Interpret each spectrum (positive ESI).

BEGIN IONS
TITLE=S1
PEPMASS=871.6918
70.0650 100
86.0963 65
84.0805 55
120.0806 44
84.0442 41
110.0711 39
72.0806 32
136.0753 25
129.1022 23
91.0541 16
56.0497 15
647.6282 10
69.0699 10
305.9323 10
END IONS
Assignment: Fragments with one fitting formula: 136.0753 C8H10NO+, 129.1022 C6H13N2O+, 120.0806 C8H10N+, 110.0711 C5H8N3+, 91.0541 C7H7+, 86.0963 C5H12N+, 84.0805 C5H10N+, 84.0442 C4H6NO+, 72.0806 C4H10N+, 70.0650 C4H8N+, 69.0699 C5H9+, 56.0497 C3H6N+. Often a marker: 136.0753 (tyrosine immonium), 120.0806 (phenylalanine immonium), 110.0711 (histidine immonium); isomers are possible. RT 5.3 min.

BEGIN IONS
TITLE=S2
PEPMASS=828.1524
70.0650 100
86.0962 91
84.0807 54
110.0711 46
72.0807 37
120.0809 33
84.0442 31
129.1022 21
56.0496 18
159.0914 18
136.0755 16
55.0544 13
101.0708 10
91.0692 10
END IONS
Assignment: Fragments with one fitting formula: 159.0914 C10H11N2+, 136.0755 C8H10NO+, 129.1022 C6H13N2O+, 120.0809 C8H10N+, 110.0711 C5H8N3+, 101.0708 C4H9N2O+, 86.0962 C5H12N+, 84.0807 C5H10N+, 84.0442 C4H6NO+, 72.0807 C4H10N+, 70.0650 C4H8N+, 56.0496 C3H6N+, 55.0544 C4H7+. Often a marker: 159.0914 (tryptophan immonium), 136.0755 (tyrosine immonium), 120.0809 (phenylalanine immonium); isomers are possible. RT 5.1 min.

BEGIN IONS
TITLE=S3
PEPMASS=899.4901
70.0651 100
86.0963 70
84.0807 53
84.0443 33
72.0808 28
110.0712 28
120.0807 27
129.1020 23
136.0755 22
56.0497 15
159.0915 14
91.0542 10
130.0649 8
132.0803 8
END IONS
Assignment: Fragments with one fitting formula: 159.0915 C10H11N2+, 136.0755 C8H10NO+, 132.0803 C9H10N+, 130.0649 C9H8N+, 129.1020 C6H13N2O+, 120.0807 C8H10N+, 110.0712 C5H8N3+, 91.0542 C7H7+, 86.0963 C5H12N+, 84.0807 C5H10N+, 84.0443 C4H6NO+, 72.0808 C4H10N+, 70.0651 C4H8N+, 56.0497 C3H6N+. Often a marker: 136.0755 (tyrosine immonium), 120.0807 (phenylalanine immonium), 110.0712 (histidine immonium); isomers are possible. RT 5.1 min.

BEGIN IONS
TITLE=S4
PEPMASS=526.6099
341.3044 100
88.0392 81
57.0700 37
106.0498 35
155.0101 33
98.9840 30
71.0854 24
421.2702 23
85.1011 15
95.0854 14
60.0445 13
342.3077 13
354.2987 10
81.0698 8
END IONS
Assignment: Fragments with one fitting formula: 106.0498 C3H8NO3+, 95.0854 C7H11+, 88.0392 C3H6NO2+, 85.1011 C6H13+, 81.0698 C6H9+, 71.0854 C5H11+, 60.0445 C2H6NO+, 57.0700 C4H9+. RT 7.4 min.

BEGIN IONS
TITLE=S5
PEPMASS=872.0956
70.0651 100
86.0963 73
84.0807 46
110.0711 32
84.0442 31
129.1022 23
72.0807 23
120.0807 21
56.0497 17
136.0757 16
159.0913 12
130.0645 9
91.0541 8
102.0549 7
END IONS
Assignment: Fragments with one fitting formula: 159.0913 C10H11N2+, 136.0757 C8H10NO+, 130.0645 C9H8N+, 129.1022 C6H13N2O+, 120.0807 C8H10N+, 110.0711 C5H8N3+, 102.0549 C4H8NO2+, 91.0541 C7H7+, 86.0963 C5H12N+, 84.0807 C5H10N+, 84.0442 C4H6NO+, 72.0807 C4H10N+, 70.0651 C4H8N+, 56.0497 C3H6N+. Often a marker: 136.0757 (tyrosine immonium), 120.0807 (phenylalanine immonium), 110.0711 (histidine immonium); isomers are possible. RT 5.1 min.

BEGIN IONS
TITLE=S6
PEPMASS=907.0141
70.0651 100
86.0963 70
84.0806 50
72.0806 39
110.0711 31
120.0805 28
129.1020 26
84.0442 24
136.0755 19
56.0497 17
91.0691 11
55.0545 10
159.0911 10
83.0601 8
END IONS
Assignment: Fragments with one fitting formula: 159.0911 C10H11N2+, 136.0755 C8H10NO+, 129.1020 C6H13N2O+, 120.0805 C8H10N+, 110.0711 C5H8N3+, 86.0963 C5H12N+, 84.0806 C5H10N+, 84.0442 C4H6NO+, 83.0601 C4H7N2+, 72.0806 C4H10N+, 70.0651 C4H8N+, 56.0497 C3H6N+, 55.0545 C4H7+. Often a marker: 136.0755 (tyrosine immonium), 120.0805 (phenylalanine immonium), 110.0711 (histidine immonium); isomers are possible. RT 5.1 min.

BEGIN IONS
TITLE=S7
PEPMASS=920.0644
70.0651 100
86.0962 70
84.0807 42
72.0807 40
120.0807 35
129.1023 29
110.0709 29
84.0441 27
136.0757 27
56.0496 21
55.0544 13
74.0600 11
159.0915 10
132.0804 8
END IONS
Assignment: Fragments with one fitting formula: 159.0915 C10H11N2+, 136.0757 C8H10NO+, 132.0804 C9H10N+, 129.1023 C6H13N2O+, 120.0807 C8H10N+, 110.0709 C5H8N3+, 86.0962 C5H12N+, 84.0807 C5H10N+, 84.0441 C4H6NO+, 74.0600 C3H8NO+, 72.0807 C4H10N+, 70.0651 C4H8N+, 56.0496 C3H6N+, 55.0544 C4H7+. Often a marker: 136.0757 (tyrosine immonium), 120.0807 (phenylalanine immonium), 110.0709 (histidine immonium); isomers are possible. RT 5.1 min.

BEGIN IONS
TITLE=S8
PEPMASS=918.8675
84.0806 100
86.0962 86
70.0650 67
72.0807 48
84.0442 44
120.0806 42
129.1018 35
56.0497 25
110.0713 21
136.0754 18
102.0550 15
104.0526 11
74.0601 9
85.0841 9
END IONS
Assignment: Fragments with one fitting formula: 136.0754 C8H10NO+, 129.1018 C6H13N2O+, 120.0806 C8H10N+, 110.0713 C5H8N3+, 102.0550 C4H8NO2+, 86.0962 C5H12N+, 84.0806 C5H10N+, 84.0442 C4H6NO+, 74.0601 C3H8NO+, 72.0807 C4H10N+, 70.0650 C4H8N+, 56.0497 C3H6N+. Often a marker: 136.0754 (tyrosine immonium), 120.0806 (phenylalanine immonium), 110.0713 (histidine immonium); isomers are possible. RT 5.3 min.

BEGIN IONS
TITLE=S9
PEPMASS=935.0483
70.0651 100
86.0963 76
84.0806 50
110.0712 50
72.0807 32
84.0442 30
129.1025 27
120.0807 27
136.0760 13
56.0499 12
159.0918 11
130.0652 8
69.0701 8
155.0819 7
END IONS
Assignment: Fragments with one fitting formula: 159.0918 C10H11N2+, 136.0760 C8H10NO+, 130.0652 C9H8N+, 129.1025 C6H13N2O+, 120.0807 C8H10N+, 110.0712 C5H8N3+, 86.0963 C5H12N+, 84.0806 C5H10N+, 84.0442 C4H6NO+, 72.0807 C4H10N+, 70.0651 C4H8N+, 69.0701 C5H9+, 56.0499 C3H6N+. Often a marker: 120.0807 (phenylalanine immonium), 110.0712 (histidine immonium), 86.0963 (leucine or isoleucine immonium); isomers are possible. RT 5.1 min.

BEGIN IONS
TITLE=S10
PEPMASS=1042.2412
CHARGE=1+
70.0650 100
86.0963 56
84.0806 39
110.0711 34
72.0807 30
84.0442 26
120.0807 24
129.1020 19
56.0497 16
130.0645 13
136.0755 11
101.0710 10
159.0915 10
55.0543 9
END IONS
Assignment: Fragments with one fitting formula: 159.0915 C10H11N2+, 136.0755 C8H10NO+, 130.0645 C9H8N+, 129.1020 C6H13N2O+, 120.0807 C8H10N+, 110.0711 C5H8N3+, 101.0710 C4H9N2O+, 86.0963 C5H12N+, 84.0806 C5H10N+, 84.0442 C4H6NO+, 72.0807 C4H10N+, 70.0650 C4H8N+, 56.0497 C3H6N+, 55.0543 C4H7+. Often a marker: 120.0807 (phenylalanine immonium), 110.0711 (histidine immonium), 86.0963 (leucine or isoleucine immonium); isomers are possible. RT 5.1 min.

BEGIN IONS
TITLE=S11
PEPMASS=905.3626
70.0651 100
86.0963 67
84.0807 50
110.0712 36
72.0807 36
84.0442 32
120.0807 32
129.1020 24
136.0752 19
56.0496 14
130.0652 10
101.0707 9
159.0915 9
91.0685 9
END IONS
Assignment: Fragments with one fitting formula: 159.0915 C10H11N2+, 136.0752 C8H10NO+, 130.0652 C9H8N+, 129.1020 C6H13N2O+, 120.0807 C8H10N+, 110.0712 C5H8N3+, 101.0707 C4H9N2O+, 86.0963 C5H12N+, 84.0807 C5H10N+, 84.0442 C4H6NO+, 72.0807 C4H10N+, 70.0651 C4H8N+, 56.0496 C3H6N+. Often a marker: 136.0752 (tyrosine immonium), 120.0807 (phenylalanine immonium), 110.0712 (histidine immonium); isomers are possible. RT 5.1 min.

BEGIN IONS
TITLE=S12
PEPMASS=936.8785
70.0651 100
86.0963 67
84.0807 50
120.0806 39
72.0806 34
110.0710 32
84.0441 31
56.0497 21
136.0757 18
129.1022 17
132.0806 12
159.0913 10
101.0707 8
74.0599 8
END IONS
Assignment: Fragments with one fitting formula: 159.0913 C10H11N2+, 136.0757 C8H10NO+, 132.0806 C9H10N+, 129.1022 C6H13N2O+, 120.0806 C8H10N+, 110.0710 C5H8N3+, 101.0707 C4H9N2O+, 86.0963 C5H12N+, 84.0807 C5H10N+, 84.0441 C4H6NO+, 74.0599 C3H8NO+, 72.0806 C4H10N+, 70.0651 C4H8N+, 56.0497 C3H6N+. Often a marker: 136.0757 (tyrosine immonium), 120.0806 (phenylalanine immonium), 110.0710 (histidine immonium); isomers are possible. RT 5.1 min.

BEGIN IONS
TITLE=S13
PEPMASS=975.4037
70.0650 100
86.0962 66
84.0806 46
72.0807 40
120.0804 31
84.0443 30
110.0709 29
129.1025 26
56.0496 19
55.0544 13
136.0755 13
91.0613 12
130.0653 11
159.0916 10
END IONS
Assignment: Fragments with one fitting formula: 159.0916 C10H11N2+, 136.0755 C8H10NO+, 130.0653 C9H8N+, 129.1025 C6H13N2O+, 120.0804 C8H10N+, 110.0709 C5H8N3+, 86.0962 C5H12N+, 84.0806 C5H10N+, 84.0443 C4H6NO+, 72.0807 C4H10N+, 70.0650 C4H8N+, 56.0496 C3H6N+, 55.0544 C4H7+. Often a marker: 120.0804 (phenylalanine immonium), 110.0709 (histidine immonium), 86.0962 (leucine or isoleucine immonium); isomers are possible. RT 5.1 min.

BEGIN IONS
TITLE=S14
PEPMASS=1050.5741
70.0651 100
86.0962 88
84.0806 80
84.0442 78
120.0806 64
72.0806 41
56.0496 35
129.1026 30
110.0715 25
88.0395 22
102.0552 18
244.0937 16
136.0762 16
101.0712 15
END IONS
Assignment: Fragments with one fitting formula: 129.1026 C6H13N2O+, 120.0806 C8H10N+, 110.0715 C5H8N3+, 102.0552 C4H8NO2+, 101.0712 C4H9N2O+, 88.0395 C3H6NO2+, 86.0962 C5H12N+, 84.0806 C5H10N+, 84.0442 C4H6NO+, 72.0806 C4H10N+, 70.0651 C4H8N+, 56.0496 C3H6N+. Often a marker: 120.0806 (phenylalanine immonium), 110.0715 (histidine immonium), 86.0962 (leucine or isoleucine immonium); isomers are possible. RT 5.2 min.

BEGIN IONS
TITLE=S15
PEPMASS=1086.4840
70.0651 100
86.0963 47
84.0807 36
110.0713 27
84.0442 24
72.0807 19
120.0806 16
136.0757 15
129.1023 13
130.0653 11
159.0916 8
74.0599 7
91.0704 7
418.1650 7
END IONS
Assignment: Fragments with one fitting formula: 159.0916 C10H11N2+, 136.0757 C8H10NO+, 130.0653 C9H8N+, 129.1023 C6H13N2O+, 120.0806 C8H10N+, 110.0713 C5H8N3+, 86.0963 C5H12N+, 84.0807 C5H10N+, 84.0442 C4H6NO+, 74.0599 C3H8NO+, 72.0807 C4H10N+, 70.0651 C4H8N+. Often a marker: 120.0806 (phenylalanine immonium), 110.0713 (histidine immonium), 86.0963 (leucine or isoleucine immonium); isomers are possible. RT 5.1 min.

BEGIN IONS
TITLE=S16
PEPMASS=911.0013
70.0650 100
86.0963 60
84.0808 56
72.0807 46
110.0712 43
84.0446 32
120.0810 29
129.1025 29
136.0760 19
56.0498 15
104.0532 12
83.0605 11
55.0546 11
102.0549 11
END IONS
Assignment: Fragments with one fitting formula: 136.0760 C8H10NO+, 129.1025 C6H13N2O+, 120.0810 C8H10N+, 110.0712 C5H8N3+, 102.0549 C4H8NO2+, 86.0963 C5H12N+, 84.0808 C5H10N+, 84.0446 C4H6NO+, 83.0605 C4H7N2+, 72.0807 C4H10N+, 70.0650 C4H8N+, 56.0498 C3H6N+, 55.0546 C4H7+. Often a marker: 136.0760 (tyrosine immonium), 120.0810 (phenylalanine immonium), 110.0712 (histidine immonium); isomers are possible. RT 5.1 min.

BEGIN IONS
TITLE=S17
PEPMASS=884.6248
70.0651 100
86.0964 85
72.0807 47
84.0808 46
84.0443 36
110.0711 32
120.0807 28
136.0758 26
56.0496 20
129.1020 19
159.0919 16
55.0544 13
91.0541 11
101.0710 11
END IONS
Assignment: Fragments with one fitting formula: 159.0919 C10H11N2+, 136.0758 C8H10NO+, 129.1020 C6H13N2O+, 120.0807 C8H10N+, 110.0711 C5H8N3+, 101.0710 C4H9N2O+, 91.0541 C7H7+, 86.0964 C5H12N+, 84.0808 C5H10N+, 84.0443 C4H6NO+, 72.0807 C4H10N+, 70.0651 C4H8N+, 56.0496 C3H6N+, 55.0544 C4H7+. Often a marker: 159.0919 (tryptophan immonium), 136.0758 (tyrosine immonium), 120.0807 (phenylalanine immonium); isomers are possible. RT 5.1 min.

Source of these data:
Organism: Mus musculus
Instrument: Q Exactive
Preparation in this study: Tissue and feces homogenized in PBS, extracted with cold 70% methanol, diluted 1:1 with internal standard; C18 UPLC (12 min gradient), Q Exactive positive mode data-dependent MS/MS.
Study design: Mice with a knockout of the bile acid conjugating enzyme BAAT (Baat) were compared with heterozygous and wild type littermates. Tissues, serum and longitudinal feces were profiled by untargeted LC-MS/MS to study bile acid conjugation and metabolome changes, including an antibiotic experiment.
This injection: material: cecum; genotype: wild type; extract: 70% methanol
Study: BAAT knockout mouse metabolome
